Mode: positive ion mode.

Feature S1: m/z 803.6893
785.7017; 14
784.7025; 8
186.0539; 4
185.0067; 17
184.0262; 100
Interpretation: Ion formula probably C46H94N2O6P+. What was isolated is the M+2 isotope of that ion. RT = 1432 s

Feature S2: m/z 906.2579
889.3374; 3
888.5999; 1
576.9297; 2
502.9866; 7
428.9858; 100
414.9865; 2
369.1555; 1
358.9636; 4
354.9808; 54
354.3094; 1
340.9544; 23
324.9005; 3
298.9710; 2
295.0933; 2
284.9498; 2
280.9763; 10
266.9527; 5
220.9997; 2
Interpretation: Likely siloxane background ion. This scan alone may not settle the call. RT = 1440 s

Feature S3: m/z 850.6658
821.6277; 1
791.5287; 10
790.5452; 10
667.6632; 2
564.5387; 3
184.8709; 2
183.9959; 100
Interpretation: Ion formula probably C50H93NO7P+. This scan alone may not settle the call. RT = 1381 s

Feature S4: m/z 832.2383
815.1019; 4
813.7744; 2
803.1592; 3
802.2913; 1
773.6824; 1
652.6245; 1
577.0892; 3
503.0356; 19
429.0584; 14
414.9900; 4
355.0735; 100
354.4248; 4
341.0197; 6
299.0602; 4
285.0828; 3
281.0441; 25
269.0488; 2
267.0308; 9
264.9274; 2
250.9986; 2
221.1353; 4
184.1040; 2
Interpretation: Likely siloxane background ion. This scan alone may not settle the call. RT = 1413 s

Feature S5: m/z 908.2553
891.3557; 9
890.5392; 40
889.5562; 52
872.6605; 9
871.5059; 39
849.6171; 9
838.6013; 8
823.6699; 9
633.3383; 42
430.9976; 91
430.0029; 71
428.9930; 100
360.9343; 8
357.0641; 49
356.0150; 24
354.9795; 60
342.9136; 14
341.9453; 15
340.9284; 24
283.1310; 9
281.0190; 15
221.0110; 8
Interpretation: Likely siloxane background ion. This scan alone may not settle the call. RT = 1451 s

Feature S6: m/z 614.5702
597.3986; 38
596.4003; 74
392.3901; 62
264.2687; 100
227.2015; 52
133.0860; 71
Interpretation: Ion formula probably C37H76NO5+. This scan alone may not settle the call. RT = 1448 s

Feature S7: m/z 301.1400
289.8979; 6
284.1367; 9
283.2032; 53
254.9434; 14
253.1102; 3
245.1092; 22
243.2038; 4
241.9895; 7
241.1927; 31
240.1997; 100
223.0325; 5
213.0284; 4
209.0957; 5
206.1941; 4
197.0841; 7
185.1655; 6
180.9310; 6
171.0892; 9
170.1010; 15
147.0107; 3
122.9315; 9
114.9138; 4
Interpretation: Composition C16H22NaO4+; not identified further. This ion alone may not settle the call. RT = 1436 s

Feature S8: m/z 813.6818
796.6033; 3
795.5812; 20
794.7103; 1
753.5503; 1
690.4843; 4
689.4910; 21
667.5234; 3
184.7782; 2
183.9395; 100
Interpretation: Composition C47H94N2O6P+; not identified further. This scan alone may not settle the call. Some main peaks are unassigned, so the spectrum may be mixed. RT = 1375 s

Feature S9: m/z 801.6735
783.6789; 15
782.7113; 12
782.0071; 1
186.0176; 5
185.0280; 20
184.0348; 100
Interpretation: Ion formula probably C46H92N2O6P+. What was isolated is the M+2 isotope of that ion. RT = 1368 s

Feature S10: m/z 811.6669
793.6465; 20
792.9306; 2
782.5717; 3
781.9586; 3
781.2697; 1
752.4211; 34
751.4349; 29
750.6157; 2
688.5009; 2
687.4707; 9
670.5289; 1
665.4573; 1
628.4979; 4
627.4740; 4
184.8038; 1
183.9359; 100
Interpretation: Ion formula probably C47H92N2O6P+. This scan alone may not settle the call. Some main peaks are unassigned, so the spectrum may be mixed. RT = 1365 s

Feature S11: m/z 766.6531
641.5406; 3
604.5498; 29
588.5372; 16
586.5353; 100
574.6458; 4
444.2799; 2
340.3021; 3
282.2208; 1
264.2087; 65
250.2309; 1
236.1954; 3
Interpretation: Composition C46H88NO7+; not identified further. This scan alone may not settle the call. RT = 1410 s

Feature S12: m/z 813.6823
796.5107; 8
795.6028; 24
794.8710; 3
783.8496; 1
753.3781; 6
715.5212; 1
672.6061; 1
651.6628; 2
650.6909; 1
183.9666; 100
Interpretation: Ion formula probably C47H94N2O6P+. This scan alone may not settle the call. RT = 1434 s

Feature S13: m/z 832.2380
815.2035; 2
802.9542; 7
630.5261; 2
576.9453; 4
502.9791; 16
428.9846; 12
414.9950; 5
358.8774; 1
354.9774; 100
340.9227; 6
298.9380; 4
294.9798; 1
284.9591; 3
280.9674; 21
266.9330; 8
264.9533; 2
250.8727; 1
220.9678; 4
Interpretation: Likely siloxane background ion. This scan alone may not settle the call. RT = 1404 s

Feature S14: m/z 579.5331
579.5346; 100 <C37H71O4+ precursor>
268.2717; 1
267.2682; 8 <C18H35O+>
249.2576; 2 <C18H33+>
240.2405; 2
239.2369; 13 <C16H31O+>
221.2266; 2 <C16H29+>
193.1957; 1
179.1794; 1
165.1637; 2 <C12H21+>
151.1481; 3 <C11H19+>
139.1482; 1
137.1325; 8 <C10H17+>
125.1325; 2 <C9H17+>
124.1200; 1
123.1168; 15 <C9H15+>
111.1167; 7 <C8H15+>
110.1044; 1
109.1010; 24 <C8H13+>
97.1009; 13 <C7H13+>
96.0886; 2
95.0853; 33 <C7H11+>
Interpretation: Ion formula probably C37H71O4+. RT = 1445 s

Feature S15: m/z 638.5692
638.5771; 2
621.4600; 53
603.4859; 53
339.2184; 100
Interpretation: Composition C39H76NO5+; not identified further. This scan alone may not settle the call. Some main peaks are unassigned, so the spectrum may be mixed. RT = 1397 s

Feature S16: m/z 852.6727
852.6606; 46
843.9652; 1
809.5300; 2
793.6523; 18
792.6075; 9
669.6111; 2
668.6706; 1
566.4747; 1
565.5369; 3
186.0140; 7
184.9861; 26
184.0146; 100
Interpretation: A weak lead: PC O-42:5, C50H92NO7P, [M+H]+. What was isolated is the M+2 isotope of that ion. RT = 1373 s

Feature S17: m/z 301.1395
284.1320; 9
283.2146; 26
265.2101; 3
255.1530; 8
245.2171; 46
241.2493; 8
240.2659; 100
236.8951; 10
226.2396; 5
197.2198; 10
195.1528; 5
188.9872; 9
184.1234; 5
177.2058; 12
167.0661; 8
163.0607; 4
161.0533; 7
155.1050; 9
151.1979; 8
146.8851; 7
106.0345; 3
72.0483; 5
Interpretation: Ion formula probably C16H22NaO4+. This ion alone may not settle the call. RT = 1456 s

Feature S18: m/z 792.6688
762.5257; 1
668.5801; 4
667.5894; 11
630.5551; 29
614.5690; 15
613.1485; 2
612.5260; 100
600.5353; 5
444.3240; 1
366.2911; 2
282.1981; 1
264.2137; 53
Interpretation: Composition C48H90NO7+; not identified further. This scan alone may not settle the call. Some main peaks are unassigned, so the spectrum may be mixed. RT = 1411 s

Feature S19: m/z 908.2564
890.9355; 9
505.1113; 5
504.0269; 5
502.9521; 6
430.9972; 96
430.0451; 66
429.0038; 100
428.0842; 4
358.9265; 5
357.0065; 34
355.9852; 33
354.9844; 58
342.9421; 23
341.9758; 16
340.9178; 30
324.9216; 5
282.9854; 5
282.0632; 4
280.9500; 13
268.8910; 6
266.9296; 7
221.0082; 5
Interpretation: Likely siloxane background ion. This scan alone may not settle the call. RT = 1441 s

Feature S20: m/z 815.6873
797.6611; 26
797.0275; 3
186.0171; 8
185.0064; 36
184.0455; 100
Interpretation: Ion formula probably C47H94N2O6P+. What was isolated is the M+2 isotope of that ion. RT = 1388 s

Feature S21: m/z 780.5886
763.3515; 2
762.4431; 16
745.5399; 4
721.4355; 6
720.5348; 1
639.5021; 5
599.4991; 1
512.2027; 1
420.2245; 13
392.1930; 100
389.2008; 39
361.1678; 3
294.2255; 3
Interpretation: Composition C45H83NO7P+; not identified further. This scan alone may not settle the call. RT = 1371 s

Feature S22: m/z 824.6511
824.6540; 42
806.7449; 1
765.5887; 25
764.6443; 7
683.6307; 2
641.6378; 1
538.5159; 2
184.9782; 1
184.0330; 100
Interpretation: Ion formula probably C48H91NO7P+. This scan alone may not settle the call. Some main peaks are unassigned, so the spectrum may be mixed. RT = 1384 s

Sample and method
Source: Homo sapiens
Instrument: LTQ Velos ETD
This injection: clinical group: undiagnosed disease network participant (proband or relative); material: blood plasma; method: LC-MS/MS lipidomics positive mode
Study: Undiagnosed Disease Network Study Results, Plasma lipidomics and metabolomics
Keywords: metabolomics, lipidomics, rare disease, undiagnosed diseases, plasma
